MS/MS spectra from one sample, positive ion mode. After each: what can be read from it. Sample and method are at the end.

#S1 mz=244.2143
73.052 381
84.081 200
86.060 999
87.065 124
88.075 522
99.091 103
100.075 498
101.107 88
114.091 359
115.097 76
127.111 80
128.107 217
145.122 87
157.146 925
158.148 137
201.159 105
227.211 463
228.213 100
Small ions: 101.107 C5H13N2+, 99.091 C5H11N2+. Elutes at 9.1 min.

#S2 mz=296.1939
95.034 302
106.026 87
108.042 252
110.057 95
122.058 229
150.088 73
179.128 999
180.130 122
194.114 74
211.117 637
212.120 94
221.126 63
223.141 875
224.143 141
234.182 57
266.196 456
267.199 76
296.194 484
Likely Fragin, CCCCCCCC(=O)NCC(C(C)C)[N+]([O-])=NO (C13H27N3O3, [M+Na]+). Another ion of the same compound would help confirm this. Elutes at 9.1 min.
Peaks: m/z 106.026 C4H5NNaO+; m/z 108.042 C4H7NNaO+; m/z 110.057 C4H9NNaO+; m/z 122.058 C5H9NNaO+; m/z 150.088 C7H13NNaO+; m/z 194.114 C9H17NNaO2+; m/z 221.126 C10H18N2NaO2+ (C3H9NO lost); m/z 223.141 C10H20N2NaO2+ (C3H7NO lost); m/z 296.194 C13H27N3NaO3+ (precursor)

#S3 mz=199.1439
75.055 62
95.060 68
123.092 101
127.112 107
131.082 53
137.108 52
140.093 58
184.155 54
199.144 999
Ion formula probably C10H19N2O2+. Elutes at 9.1 min.
Peaks: m/z 75.055 C2H7N2O+; m/z 95.060 C5H7N2+; m/z 123.092 C7H11N2+ (C3H8O2 lost); m/z 127.112 C8H15O+ (C2H4N2O lost); m/z 131.082 C5H11N2O2+ (C5H8 lost); m/z 137.108 C8H13N2+ (C2H6O2 lost); m/z 199.144 C10H19N2O2+ (precursor)

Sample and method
Organism: Burkholderia cenocepacia
MS platform: impact II
Method: positive mode, impact II
Strain: K56-2
Genotype: wild type
Medium: M9 minimal medium
Extract: C18 SPE
Data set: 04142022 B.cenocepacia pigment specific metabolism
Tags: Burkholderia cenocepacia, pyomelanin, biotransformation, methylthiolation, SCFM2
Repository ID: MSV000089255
